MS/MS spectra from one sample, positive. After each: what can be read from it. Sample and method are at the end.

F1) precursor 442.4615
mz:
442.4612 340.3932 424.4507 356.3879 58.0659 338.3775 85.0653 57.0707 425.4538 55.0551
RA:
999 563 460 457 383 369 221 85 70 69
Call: The ion is C28H60NO2+. Elutes at 928 s.

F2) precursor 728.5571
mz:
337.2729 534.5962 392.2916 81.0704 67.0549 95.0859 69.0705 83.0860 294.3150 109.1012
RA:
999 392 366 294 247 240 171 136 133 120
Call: The ion is C41H79NO7P+. Elutes at 925 s.

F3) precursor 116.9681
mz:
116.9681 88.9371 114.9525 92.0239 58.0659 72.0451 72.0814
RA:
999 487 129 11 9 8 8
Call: Likely inorganic or metal-containing ion. Elutes at 928 s.

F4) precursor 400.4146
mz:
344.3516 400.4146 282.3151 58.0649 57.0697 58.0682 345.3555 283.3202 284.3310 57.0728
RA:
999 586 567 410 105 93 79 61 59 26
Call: Likely formula C25H54NO2 ([M]+, ion C25H54NO2+). Elutes at 910 s.

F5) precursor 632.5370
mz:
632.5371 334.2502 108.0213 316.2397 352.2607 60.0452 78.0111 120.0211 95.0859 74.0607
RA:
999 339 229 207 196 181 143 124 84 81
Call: Fragments with one fitting formula: 95.0859 C7H11+, 74.0607 C3H8NO+. Ranked ion formulas (unconfirmed): C36H75NO5P+ 0.44. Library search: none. Elutes at 930 s.

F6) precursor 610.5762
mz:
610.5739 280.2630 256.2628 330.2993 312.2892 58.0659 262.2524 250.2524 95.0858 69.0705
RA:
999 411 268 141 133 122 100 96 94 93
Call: Fragments with one fitting formula: 95.0858 C7H11+, 69.0705 C5H9+. No confident formula. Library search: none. Elutes at 916 s.

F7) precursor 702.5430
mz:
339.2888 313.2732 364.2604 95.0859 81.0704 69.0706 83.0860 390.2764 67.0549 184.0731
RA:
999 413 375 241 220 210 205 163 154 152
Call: The ion is C39H77NO7P+. Elutes at 914 s.

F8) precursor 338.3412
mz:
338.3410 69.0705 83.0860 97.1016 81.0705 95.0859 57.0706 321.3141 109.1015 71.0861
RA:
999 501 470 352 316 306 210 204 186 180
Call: Tentatively the lipid FA 22:1 amide (C22H43NO, [M+H]+). Elutes at 911 s.
Peaks:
m/z 57.0706 C4H9+
m/z 69.0705 C5H9+
m/z 71.0861 C5H11+
m/z 81.0705 C6H9+
m/z 83.0860 C6H11+
m/z 95.0859 C7H11+
m/z 97.1016 C7H13+
m/z 109.1015 C8H13+
m/z 338.3410 C22H44NO+ (precursor)

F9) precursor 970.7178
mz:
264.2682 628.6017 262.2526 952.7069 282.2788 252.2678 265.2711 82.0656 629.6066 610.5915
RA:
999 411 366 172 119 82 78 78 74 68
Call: The ion is C54H100NO13+. Elutes at 920 s.

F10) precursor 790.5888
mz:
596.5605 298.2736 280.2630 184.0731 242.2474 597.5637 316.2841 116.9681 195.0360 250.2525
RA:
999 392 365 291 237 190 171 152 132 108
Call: Tentative composition C39H84NO14+. This spectrum alone may not be enough to confirm it. Elutes at 912 s.

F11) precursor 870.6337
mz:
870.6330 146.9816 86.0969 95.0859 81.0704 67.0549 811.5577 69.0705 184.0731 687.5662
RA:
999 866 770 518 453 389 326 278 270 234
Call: Probably PC O-42:6, C50H90NO7P, as [M+Na]+. Another ion of the same compound would help confirm this. Elutes at 913 s.
Peaks:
m/z 67.0549 C5H7+
m/z 69.0705 C5H9+
m/z 81.0704 C6H9+
m/z 86.0969 C5H12N+
m/z 95.0859 C7H11+
m/z 146.9816 C2H5NaO4P+
m/z 870.6330 C50H90NNaO7P+ (precursor)

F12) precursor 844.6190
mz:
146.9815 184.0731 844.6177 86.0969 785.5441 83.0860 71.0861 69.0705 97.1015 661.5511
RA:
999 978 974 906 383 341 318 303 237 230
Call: Fragments with one fitting formula: 97.1015 C7H13+, 86.0969 C5H12N+, 83.0860 C6H11+, 71.0861 C5H11+, 69.0705 C5H9+. No confident formula. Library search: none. Elutes at 908 s.

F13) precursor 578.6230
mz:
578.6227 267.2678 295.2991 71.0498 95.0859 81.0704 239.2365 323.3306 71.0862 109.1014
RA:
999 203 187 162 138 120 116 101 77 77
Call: Fragments with one fitting formula: 109.1014 C8H13+, 95.0859 C7H11+, 81.0704 C6H9+, 71.0862 C5H11+, 71.0498 C4H7O+. No confident formula. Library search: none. Elutes at 928 s.

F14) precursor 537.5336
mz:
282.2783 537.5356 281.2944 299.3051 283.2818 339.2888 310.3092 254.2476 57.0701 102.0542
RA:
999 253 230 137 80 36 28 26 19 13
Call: The ion is C34H69N2O2+. This scan alone may not settle the call. Elutes at 907 s.

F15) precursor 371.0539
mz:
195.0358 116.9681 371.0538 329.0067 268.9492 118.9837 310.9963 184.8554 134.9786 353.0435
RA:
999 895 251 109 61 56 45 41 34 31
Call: Likely metal adduct ion. Elutes at 929 s.

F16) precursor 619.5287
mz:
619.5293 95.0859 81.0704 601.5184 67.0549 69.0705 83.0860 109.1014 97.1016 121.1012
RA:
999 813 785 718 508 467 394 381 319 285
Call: Likely formula C39H70O5 ([M+H]+, ion C39H71O5+). Elutes at 932 s.
Peaks:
m/z 67.0549 C5H7+
m/z 69.0705 C5H9+
m/z 81.0704 C6H9+
m/z 83.0860 C6H11+
m/z 95.0859 C7H11+
m/z 97.1016 C7H13+
m/z 109.1014 C8H13+
m/z 121.1012 C9H13+
m/z 619.5293 C39H71O5+ (precursor)

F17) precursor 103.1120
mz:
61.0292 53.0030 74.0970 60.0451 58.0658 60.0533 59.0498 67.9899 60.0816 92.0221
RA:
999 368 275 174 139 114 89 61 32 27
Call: Fragments with one fitting formula: 74.0970 C4H12N+, 59.0498 C3H7O+, 58.0658 C3H8N+. No confident formula. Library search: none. Elutes at 926 s.

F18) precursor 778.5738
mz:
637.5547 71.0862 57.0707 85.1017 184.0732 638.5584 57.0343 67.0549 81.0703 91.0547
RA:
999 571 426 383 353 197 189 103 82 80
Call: Tentative composition C45H81NO7P+. Elutes at 908 s.
Peaks:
m/z 57.0343 C3H5O+
m/z 57.0707 C4H9+
m/z 67.0549 C5H7+
m/z 71.0862 C5H11+
m/z 81.0703 C6H9+
m/z 85.1017 C6H13+
m/z 91.0547 C7H7+
m/z 184.0732 C5H15NO4P+

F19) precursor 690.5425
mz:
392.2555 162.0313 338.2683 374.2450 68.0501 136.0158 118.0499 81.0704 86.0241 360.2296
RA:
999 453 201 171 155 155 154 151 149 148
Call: Fragments with one fitting formula: 118.0499 C4H8NO3+, 86.0241 C3H4NO2+, 81.0704 C6H9+, 68.0501 C4H6N+. No confident formula. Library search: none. Elutes at 933 s.

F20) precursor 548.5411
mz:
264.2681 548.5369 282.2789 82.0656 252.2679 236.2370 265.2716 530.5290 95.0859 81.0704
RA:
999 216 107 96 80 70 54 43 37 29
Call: The ion is C36H70NO2+. Elutes at 931 s.

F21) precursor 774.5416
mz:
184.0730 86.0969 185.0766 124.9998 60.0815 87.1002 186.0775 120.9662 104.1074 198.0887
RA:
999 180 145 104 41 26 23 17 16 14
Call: Tentative composition C43H78NNaO7P+. Another ion of the same compound would help confirm this. Elutes at 915 s.
Peaks:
m/z 60.0815 C3H10N+
m/z 86.0969 C5H12N+

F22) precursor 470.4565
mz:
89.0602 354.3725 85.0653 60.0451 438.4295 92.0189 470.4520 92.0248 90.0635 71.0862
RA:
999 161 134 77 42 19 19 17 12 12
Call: Tentative composition C29H60NO3+. Elutes at 921 s.
Peaks:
m/z 60.0451 C2H6NO+
m/z 85.0653 C5H9O+

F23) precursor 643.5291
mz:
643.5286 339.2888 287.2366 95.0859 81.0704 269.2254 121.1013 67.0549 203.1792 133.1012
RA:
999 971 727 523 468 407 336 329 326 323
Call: Tentative composition C41H71O5+. Elutes at 920 s.
Peaks:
m/z 67.0549 C5H7+
m/z 81.0704 C6H9+
m/z 95.0859 C7H11+
m/z 121.1013 C9H13+
m/z 133.1012 C10H13+
m/z 203.1792 C15H23+
m/z 643.5286 C41H71O5+ (precursor)

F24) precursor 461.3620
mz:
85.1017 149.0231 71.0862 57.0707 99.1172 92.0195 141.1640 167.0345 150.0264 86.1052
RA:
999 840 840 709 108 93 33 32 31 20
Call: Tentatively CC(C)CCCCCCCCOC(=O)c1ccccc1C(=O)OCCCCCCCC(C)C or a related isomer (C29H48O4, [M+H]+). Elutes at 912 s.
Peaks:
m/z 57.0707 C4H9+
m/z 71.0862 C5H11+
m/z 85.1017 C6H13+
m/z 99.1172 C7H15+
m/z 149.0231 C8H5O3+
Possible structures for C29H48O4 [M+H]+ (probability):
CC(C)CCCCCCCCOC(=O)c1ccccc1C(=O)OCCCCCCCC(C)C 16%
1-O-decyl 2-O-undecyl benzene-1,2-dicarboxylate, CCCCCCCCCCCOC(=O)c1ccccc1C(=O)OCCCCCCCCCC 8%
CC(C)CCCCCCCCCCOC(=O)c1ccccc1C(=O)OCCCCCC(C)C 5%
1-O-decyl 2-O-(9-methyldecyl) benzene-1,2-dicarboxylate, CCCCCCCCCCOC(=O)c1ccccc1C(=O)OCCCCCCCCC(C)C 4%
2-O-(8-methylnonyl) 1-O-undecyl benzene-1,2-dicarboxylate, CCCCCCCCCCCOC(=O)c1ccccc1C(=O)OCCCCCCCC(C)C 3%
something else 64%

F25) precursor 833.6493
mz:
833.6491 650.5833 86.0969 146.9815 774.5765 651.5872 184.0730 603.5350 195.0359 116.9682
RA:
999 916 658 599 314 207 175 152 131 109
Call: The ion is C47H91N2NaO6P+. Elutes at 929 s.
Peaks:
m/z 86.0969 C5H12N+
m/z 146.9815 C2H5NaO4P+
m/z 833.6491 C47H91N2NaO6P+ (precursor)

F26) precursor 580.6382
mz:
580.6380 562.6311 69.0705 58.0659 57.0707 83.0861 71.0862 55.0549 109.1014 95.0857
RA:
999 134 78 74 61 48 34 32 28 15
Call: Likely formula C39H81NO ([M+H]+, ion C39H82NO+). Elutes at 909 s.
Peaks:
m/z 55.0549 C4H7+
m/z 57.0707 C4H9+
m/z 58.0659 C3H8N+
m/z 69.0705 C5H9+
m/z 71.0862 C5H11+
m/z 83.0861 C6H11+
m/z 95.0857 C7H11+
m/z 109.1014 C8H13+
m/z 562.6311 C39H80N+ (H2O lost)
m/z 580.6380 C39H82NO+ (precursor)

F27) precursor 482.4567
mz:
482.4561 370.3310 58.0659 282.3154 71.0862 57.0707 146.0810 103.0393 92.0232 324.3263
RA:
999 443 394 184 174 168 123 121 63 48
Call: Fragments with one fitting formula: 103.0393 C4H7O3+, 71.0862 C5H11+. No confident formula. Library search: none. Elutes at 919 s.

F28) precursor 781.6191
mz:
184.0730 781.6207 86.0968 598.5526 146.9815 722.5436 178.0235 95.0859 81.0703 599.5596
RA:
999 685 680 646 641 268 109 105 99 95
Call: Tentative composition C43H87N2NaO6P+. Elutes at 930 s.
Peaks:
m/z 81.0703 C6H9+
m/z 86.0968 C5H12N+
m/z 95.0859 C7H11+
m/z 178.0235 C3H10NNaO4P+
m/z 781.6207 C43H87N2NaO6P+ (precursor)

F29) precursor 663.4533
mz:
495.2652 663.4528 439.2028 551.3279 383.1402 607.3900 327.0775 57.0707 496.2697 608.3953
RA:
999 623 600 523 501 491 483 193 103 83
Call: Likely Tris(2,4-di-tert-butylphenyl)phosphate, CC(C)(C)c1ccc(OP(=O)(Oc2ccc(C(C)(C)C)cc2C(C)(C)C)Oc2ccc(C(C)(C)C)cc2C(C)(C)C)c(C(C)(C)C)c1 (C42H63O4P, [M+H]+). Elutes at 915 s.

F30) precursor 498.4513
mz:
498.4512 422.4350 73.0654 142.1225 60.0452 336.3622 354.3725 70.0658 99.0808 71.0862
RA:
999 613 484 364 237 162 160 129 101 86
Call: The ion is C30H60NO4+. Elutes at 916 s.
Peaks:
m/z 60.0452 C2H6NO+
m/z 70.0658 C4H8N+
m/z 71.0862 C5H11+
m/z 73.0654 C4H9O+
m/z 99.0808 C6H11O+
m/z 142.1225 C8H16NO+
m/z 498.4512 C30H60NO4+ (precursor)

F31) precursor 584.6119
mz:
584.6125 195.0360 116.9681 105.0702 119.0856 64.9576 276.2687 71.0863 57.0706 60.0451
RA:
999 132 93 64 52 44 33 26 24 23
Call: Fragments with one fitting formula: 119.0856 C9H11+, 105.0702 C8H9+, 71.0863 C5H11+, 60.0451 C2H6NO+. No confident formula. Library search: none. Elutes at 911 s.

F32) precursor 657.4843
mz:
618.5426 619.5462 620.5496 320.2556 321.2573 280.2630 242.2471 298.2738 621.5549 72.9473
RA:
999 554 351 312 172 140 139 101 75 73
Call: Tentative composition C39H70KO5+. Another ion of the same compound would help confirm this. Elutes at 930 s.

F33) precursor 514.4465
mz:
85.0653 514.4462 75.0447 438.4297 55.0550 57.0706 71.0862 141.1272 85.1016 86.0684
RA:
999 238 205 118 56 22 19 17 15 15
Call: Tentative composition C30H60NO5+. Elutes at 910 s.
Peaks:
m/z 55.0550 C4H7+
m/z 75.0447 C3H7O2+
m/z 85.0653 C5H9O+
m/z 514.4462 C30H60NO5+ (precursor)

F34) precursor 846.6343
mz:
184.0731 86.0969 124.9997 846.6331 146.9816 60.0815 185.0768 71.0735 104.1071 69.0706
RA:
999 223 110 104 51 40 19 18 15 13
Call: Likely formula C50H88NO7P ([M+H]+, ion C50H89NO7P+). This scan alone may not settle the call. Elutes at 907 s.
Peaks:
m/z 60.0815 C3H10N+
m/z 86.0969 C5H12N+
m/z 124.9997 C2H6O4P+
m/z 184.0731 C5H15NO4P+
m/z 846.6331 C50H89NO7P+ (precursor)

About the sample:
Organism: Homo sapiens
Acquired on: Q-Exactive MS
Study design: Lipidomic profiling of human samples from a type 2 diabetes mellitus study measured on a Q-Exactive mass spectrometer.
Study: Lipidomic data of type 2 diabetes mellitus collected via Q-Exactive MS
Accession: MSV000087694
